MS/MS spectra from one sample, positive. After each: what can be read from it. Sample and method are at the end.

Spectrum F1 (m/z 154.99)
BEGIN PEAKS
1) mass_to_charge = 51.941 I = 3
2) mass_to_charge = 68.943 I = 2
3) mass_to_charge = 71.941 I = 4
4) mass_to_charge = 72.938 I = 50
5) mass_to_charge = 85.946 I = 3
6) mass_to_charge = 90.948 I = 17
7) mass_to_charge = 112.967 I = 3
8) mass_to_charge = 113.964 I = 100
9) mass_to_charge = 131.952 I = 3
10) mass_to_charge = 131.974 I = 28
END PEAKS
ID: Reads as inorganic or metal-containing ion. Estimated probability 0.80. RT = 6.1 min

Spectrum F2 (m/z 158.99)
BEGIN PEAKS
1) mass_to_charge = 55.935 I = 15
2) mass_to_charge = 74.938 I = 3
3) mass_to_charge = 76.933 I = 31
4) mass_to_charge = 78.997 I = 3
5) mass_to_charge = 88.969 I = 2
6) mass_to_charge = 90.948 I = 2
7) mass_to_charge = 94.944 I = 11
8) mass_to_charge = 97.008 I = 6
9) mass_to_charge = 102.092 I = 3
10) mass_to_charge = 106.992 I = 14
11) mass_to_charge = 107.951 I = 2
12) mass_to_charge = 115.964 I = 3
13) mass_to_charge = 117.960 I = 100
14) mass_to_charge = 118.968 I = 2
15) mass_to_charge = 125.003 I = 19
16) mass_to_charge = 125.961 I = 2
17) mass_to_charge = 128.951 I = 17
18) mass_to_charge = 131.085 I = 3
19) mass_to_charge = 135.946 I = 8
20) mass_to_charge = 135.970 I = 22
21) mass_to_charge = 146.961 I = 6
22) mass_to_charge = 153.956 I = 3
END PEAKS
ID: Reads as inorganic or metal-containing ion. Estimated probability 0.80. RT = 6.1 min

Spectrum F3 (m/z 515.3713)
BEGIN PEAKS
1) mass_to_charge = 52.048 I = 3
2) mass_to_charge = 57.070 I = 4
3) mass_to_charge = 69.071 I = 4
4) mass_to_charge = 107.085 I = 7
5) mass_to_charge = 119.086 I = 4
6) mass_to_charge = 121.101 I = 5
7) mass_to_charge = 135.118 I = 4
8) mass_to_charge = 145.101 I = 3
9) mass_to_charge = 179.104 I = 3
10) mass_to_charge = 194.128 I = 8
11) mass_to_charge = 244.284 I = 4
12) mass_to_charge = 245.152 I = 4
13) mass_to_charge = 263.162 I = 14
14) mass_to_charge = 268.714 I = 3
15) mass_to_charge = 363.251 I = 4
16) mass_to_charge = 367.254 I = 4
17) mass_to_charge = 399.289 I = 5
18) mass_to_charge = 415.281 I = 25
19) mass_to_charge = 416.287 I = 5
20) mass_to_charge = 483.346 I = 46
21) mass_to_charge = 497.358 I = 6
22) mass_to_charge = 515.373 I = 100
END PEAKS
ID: Low-mass fragments fit 145.101 C11H13+, 119.086 C9H11+, 107.085 C8H11+, 57.070 C4H9+. Formula: undetermined. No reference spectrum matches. RT = 6.1 min

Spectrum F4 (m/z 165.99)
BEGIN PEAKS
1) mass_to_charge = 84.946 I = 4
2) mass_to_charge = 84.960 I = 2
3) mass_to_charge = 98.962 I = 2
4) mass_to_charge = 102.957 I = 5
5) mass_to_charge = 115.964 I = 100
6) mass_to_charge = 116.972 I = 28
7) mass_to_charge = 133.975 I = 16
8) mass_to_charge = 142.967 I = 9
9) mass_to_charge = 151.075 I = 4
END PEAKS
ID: Reads as inorganic or metal-containing ion. Estimated probability 0.80. RT = 6.2 min

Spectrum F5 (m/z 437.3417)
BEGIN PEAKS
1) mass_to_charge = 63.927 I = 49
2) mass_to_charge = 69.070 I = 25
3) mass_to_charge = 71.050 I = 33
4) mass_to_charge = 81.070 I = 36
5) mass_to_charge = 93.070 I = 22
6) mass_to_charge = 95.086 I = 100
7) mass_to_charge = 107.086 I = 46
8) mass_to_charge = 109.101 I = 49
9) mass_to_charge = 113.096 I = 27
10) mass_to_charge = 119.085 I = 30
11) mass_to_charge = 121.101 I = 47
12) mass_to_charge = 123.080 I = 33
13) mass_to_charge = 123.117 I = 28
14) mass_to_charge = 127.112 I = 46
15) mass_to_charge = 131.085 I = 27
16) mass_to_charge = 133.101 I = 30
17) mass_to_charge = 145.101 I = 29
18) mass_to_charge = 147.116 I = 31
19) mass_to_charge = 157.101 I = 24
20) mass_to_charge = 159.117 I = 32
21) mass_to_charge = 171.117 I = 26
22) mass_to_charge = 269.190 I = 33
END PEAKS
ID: Low-mass fragments fit 171.117 C13H15+, 159.117 C12H15+, 157.101 C12H13+, 147.116 C11H15+, 145.101 C11H13+, 131.085 C10H11+, 127.112 C8H15O+, 123.117 C9H15+, 123.080 C8H11O+, 119.085 C9H11+, 113.096 C7H13O+, 109.101 C8H13+, 107.086 C8H11+, 95.086 C7H11+, 93.070 C7H9+, 81.070 C6H9+, 71.050 C4H7O+, 69.070 C5H9+. Formula: undetermined. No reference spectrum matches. RT = 6.1 min

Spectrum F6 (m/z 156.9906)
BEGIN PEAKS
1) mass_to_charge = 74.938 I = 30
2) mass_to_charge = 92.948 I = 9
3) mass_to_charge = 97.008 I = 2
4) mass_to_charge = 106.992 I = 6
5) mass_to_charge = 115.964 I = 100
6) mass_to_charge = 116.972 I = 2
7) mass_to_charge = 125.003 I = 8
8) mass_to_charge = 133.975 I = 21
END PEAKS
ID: Reads as inorganic or metal-containing ion. Estimated probability 0.80. RT = 6.1 min

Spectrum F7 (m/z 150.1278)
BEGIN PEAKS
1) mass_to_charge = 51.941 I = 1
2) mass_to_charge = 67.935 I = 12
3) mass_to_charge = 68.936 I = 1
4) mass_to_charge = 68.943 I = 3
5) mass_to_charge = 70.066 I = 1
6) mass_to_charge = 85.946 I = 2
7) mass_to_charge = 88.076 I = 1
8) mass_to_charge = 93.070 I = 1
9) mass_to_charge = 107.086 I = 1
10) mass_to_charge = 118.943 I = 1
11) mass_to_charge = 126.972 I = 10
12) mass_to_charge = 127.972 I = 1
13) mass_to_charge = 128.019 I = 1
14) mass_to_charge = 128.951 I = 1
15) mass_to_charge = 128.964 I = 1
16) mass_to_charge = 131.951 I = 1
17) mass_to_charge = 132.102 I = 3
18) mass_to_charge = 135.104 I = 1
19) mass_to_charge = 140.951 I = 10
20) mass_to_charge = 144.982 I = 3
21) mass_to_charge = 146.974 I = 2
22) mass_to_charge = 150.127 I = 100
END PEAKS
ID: Low-mass fragments fit 107.086 C8H11+, 93.070 C7H9+, 70.066 C4H8N+. Formula: undetermined. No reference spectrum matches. RT = 6.2 min

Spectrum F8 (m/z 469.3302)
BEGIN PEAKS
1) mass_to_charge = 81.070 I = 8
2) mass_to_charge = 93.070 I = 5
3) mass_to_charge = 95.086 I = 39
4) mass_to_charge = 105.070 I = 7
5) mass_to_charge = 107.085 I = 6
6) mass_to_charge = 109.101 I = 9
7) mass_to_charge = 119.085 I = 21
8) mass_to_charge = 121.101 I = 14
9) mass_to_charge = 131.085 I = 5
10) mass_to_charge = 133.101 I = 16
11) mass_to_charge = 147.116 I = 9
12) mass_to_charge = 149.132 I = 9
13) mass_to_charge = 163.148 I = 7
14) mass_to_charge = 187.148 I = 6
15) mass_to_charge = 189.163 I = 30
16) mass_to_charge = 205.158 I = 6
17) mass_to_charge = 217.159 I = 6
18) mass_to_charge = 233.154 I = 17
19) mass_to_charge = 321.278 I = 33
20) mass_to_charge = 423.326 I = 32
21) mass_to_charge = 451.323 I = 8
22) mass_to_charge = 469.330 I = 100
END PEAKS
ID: Low-mass fragments fit 147.116 C11H15+, 131.085 C10H11+, 119.085 C9H11+, 109.101 C8H13+, 107.085 C8H11+, 105.070 C8H9+, 95.086 C7H11+, 93.070 C7H9+, 81.070 C6H9+. Formula: undetermined. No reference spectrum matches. RT = 6.1 min

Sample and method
Sample origin: Euphorbiaceae
Acquired on: Q-Exactive Plus
Preparation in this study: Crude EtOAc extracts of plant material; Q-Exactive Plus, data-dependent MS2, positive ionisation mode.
Method: Q-Exactive Plus, ddMS2, positive mode
Material: plant crude extract
Setting: New Caledonia
Extract: ethyl acetate
Dataset: New Caledonian Euphorbiaceae part1
Tags: euphorbiaceae, new-caledonia
Accession: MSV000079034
